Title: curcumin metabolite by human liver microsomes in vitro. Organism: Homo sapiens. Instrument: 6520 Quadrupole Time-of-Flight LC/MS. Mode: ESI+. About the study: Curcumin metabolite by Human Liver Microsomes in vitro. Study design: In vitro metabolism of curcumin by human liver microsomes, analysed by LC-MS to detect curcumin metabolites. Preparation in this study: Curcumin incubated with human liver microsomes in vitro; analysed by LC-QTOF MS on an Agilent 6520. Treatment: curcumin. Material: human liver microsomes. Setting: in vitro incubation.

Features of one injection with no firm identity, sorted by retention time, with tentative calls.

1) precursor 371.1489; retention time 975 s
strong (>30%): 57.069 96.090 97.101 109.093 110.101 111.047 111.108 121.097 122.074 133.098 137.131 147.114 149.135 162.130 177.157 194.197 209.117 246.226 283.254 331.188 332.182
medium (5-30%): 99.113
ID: Small ions: 121.097 C4H13N2O2+, 97.101 C7H13+, 57.069 C4H9+.

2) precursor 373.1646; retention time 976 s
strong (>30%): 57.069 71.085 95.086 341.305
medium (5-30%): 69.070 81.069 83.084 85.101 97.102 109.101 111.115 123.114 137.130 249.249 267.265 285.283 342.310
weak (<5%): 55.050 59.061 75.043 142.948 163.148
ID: Small ions: 109.101 C8H13+, 95.086 C7H11+, 85.101 C6H13+, 81.069 C6H9+, 71.085 C5H11+, 69.070 C5H9+, 57.069 C4H9+.

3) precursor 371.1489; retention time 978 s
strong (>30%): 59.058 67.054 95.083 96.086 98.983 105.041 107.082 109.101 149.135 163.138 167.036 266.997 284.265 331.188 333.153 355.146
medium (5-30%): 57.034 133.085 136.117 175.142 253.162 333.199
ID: Best ion formula, uncertain: C21H23O6+. Some main peaks are unassigned, so the spectrum may be mixed.

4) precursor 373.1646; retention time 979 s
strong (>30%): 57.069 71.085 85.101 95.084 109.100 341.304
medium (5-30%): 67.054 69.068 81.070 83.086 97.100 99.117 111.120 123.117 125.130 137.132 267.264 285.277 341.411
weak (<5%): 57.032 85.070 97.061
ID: Small ions: 137.132 C10H17+, 123.117 C9H15+, 109.100 C8H13+, 99.117 C7H15+, 97.100 C7H13+, 85.101 C6H13+, 83.086 C6H11+, 81.070 C6H9+, 71.085 C5H11+, 67.054 C5H7+, 57.069 C4H9+.

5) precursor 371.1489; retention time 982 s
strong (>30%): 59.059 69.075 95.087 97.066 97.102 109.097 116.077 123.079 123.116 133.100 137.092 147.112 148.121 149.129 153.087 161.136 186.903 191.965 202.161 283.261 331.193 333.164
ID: Small ions: 147.112 C6H15N2O2+, 123.116 C9H15+, 59.059 C2H7N2+.

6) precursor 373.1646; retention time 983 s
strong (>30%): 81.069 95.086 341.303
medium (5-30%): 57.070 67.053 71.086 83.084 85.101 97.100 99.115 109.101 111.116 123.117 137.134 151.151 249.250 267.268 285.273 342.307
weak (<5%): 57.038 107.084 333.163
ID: Small ions: 123.117 C9H15+, 111.116 C8H15+, 109.101 C8H13+, 97.100 C7H13+, 95.086 C7H11+, 85.101 C6H13+, 81.069 C6H9+, 71.086 C5H11+, 57.070 C4H9+.

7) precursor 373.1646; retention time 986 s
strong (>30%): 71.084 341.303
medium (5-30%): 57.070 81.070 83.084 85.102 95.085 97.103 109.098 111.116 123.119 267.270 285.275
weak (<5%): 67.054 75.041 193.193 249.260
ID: Small ions: 111.116 C8H15+, 95.085 C7H11+, 83.084 C6H11+, 81.070 C6H9+, 71.084 C5H11+, 57.070 C4H9+.

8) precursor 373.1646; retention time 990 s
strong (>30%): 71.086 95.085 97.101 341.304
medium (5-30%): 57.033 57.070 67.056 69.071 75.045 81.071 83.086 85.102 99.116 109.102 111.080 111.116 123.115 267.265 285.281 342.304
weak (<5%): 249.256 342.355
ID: Small ions: 111.116 C8H15+, 109.102 C8H13+, 99.116 C7H15+, 97.101 C7H13+, 95.085 C7H11+, 83.086 C6H11+, 75.045 C3H7O2+, 71.086 C5H11+, 57.070 C4H9+, 57.033 C3H5O+.

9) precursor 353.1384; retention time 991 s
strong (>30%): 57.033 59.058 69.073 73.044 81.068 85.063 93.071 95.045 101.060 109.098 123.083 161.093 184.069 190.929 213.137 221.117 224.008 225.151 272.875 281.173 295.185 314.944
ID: Small ions: 101.060 C5H9O2+, 57.033 C3H5O+.

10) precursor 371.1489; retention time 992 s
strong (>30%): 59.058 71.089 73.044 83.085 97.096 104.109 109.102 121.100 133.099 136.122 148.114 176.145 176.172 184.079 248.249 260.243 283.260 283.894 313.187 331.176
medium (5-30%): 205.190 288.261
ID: Small ions: 121.100 C9H13+, 83.085 C6H11+.

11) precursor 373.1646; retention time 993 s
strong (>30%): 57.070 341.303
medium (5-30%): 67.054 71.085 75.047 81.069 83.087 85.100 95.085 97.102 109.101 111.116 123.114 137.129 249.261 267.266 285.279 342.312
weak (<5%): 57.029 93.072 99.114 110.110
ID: Small ions: 111.116 C8H15+, 109.101 C8H13+, 97.102 C7H13+, 95.085 C7H11+, 85.100 C6H13+, 81.069 C6H9+, 71.085 C5H11+, 67.054 C5H7+, 57.070 C4H9+.

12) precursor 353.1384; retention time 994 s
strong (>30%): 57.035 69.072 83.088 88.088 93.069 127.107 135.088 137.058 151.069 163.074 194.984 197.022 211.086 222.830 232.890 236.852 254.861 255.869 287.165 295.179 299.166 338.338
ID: Best ion formula, uncertain: C21H21O5+. Some main peaks are unassigned, so the spectrum may be mixed.

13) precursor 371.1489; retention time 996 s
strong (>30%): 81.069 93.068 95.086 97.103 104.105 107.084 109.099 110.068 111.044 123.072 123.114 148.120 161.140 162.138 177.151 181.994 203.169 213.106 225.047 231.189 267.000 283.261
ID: Best ion formula, uncertain: C21H23O6+. Some main peaks are unassigned, so the spectrum may be mixed.

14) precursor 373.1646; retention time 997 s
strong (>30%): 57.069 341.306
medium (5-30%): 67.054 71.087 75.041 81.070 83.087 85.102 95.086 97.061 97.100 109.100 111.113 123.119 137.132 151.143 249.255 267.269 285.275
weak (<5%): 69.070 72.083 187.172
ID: Small ions: 137.132 C10H17+, 97.100 C7H13+, 81.070 C6H9+, 67.054 C5H7+, 57.069 C4H9+.

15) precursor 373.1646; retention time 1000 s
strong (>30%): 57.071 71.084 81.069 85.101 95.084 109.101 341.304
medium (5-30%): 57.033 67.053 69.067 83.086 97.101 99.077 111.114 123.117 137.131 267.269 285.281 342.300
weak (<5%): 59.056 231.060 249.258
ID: Small ions: 123.117 C9H15+, 109.101 C8H13+, 97.101 C7H13+, 85.101 C6H13+, 83.086 C6H11+, 57.071 C4H9+, 57.033 C3H5O+.
